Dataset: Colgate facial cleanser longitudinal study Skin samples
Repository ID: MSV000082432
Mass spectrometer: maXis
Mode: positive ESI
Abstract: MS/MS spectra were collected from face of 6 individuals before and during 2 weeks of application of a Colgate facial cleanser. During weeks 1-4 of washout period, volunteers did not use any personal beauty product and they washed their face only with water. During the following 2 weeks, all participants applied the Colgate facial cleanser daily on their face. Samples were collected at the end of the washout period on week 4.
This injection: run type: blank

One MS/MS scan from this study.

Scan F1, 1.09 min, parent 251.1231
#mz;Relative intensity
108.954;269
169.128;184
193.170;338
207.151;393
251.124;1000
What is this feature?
Best ion formula, uncertain: C12H20NaO4+. A better scan would help confirm this.
